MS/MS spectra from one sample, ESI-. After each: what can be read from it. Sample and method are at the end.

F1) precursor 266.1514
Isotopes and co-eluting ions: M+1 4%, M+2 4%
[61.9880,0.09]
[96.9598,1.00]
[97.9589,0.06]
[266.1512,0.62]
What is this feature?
[M-H]- of C12H26O4S; probably Dodecyl sulfate, CCCCCCCCCCCCOS(=O)(=O)O or a near isomer. Class: Organic sulfuric acids and derivatives. What was isolated is the M+1 isotope of that ion. Confidence 0.85. Elutes at 10.6 min. Energy setting: 35.

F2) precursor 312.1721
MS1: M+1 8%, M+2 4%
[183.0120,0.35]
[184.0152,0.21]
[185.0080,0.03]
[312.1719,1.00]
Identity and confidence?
Ion C17H27O3S-, likely [M-H]- of C17H28O3S; structure open. What was isolated is the M+1 isotope of that ion. Confidence 0.93. Elutes at 10.6 min. Energy setting: 35.

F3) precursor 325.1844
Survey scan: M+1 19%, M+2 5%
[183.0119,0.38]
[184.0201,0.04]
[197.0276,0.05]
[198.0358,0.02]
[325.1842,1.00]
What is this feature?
[M-H]- of C18H30O3S; a weak lead is 4-dodecan-6-ylbenzenesulfonic acid, CCCCCCC(CCCCC)c1ccc(S(=O)(=O)O)cc1 or something close to it. Class: Benzene and substituted derivatives. Confidence 0.52. Elutes at 10.6 min. Energy setting: 35.
Candidates for C18H30O3S [M-H]-, with the chance of each: 4-dodecan-3-ylbenzenesulfonic acid, CCCCCCCCCC(CC)c1ccc(S(=O)(=O)O)cc1, p=0.30; 4-dodecan-2-ylbenzenesulfonic acid, CCCCCCCCCCC(C)c1ccc(S(=O)(=O)O)cc1, p=0.09; 4-dodecan-6-ylbenzenesulfonic acid, CCCCCCC(CCCCC)c1ccc(S(=O)(=O)O)cc1, p=0.03; 4-(4,6,8-trimethylnonan-3-yl)benzenesulfonic acid, CCC(c1ccc(S(=O)(=O)O)cc1)C(C)CC(C)CC(C)C, p=0.03; something else, p=0.55
Peak assignments: 325.1842 C18H29O3S- precursor; 197.0276 C9H9O3S-; 184.0201 C8H8O3S-•; 183.0119 C8H7O3S-

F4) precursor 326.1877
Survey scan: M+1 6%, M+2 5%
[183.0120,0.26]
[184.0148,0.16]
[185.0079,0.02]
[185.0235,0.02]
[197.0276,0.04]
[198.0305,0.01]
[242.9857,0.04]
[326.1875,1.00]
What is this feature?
[M-H]- of C18H30O3S; a weak lead is 4-dodecan-6-ylbenzenesulfonic acid, CCCCCCC(CCCCC)c1ccc(S(=O)(=O)O)cc1 or something close to it. What was isolated is the M+1 isotope of that ion. Confidence 0.51. Elutes at 10.6 min. Energy setting: 35.

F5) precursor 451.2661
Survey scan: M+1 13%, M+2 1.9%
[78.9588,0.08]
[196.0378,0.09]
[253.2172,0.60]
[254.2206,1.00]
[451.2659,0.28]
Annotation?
Ion formula probably C21H41NO7P-. What was isolated is the M+1 isotope of that ion. Elutes at 10.6 min. Energy setting: 35.

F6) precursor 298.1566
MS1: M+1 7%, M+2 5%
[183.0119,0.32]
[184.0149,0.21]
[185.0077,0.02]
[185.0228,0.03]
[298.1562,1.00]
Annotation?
Ion C16H25O3S-, likely [M-H]- of C16H26O3S; structure open. Class: Benzene and substituted derivatives. What was isolated is the M+1 isotope of that ion. Confidence 0.93. Elutes at 10.6 min. Energy setting: 35.

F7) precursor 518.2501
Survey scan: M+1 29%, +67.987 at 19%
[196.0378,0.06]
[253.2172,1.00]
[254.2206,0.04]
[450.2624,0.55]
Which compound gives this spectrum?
Probably LPE 16:1, C21H42NO7P, as [M-H+HCOONa]-. Another ion of the same compound would help confirm this. Confidence 0.71. Elutes at 10.6 min. Energy setting: 35.
Peak assignments: 450.2624 C21H41NO7P- loss of CHNaO2; 253.2172 C16H29O2-

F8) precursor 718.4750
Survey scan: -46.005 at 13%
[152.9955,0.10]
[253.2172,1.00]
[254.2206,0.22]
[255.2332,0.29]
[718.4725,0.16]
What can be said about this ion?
The ion is C38H70O10P-. Class: Glycerophospholipids. What was isolated is the M+1 isotope of that ion. Confidence 0.97. Elutes at 10.7 min. Energy setting: 35.

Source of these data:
Source: Vibrio cholerae
Acquired on: Thermo Fusion Orbitrap
Strain: N16961 background
Method: rp neg
Material: bacterial cells
Data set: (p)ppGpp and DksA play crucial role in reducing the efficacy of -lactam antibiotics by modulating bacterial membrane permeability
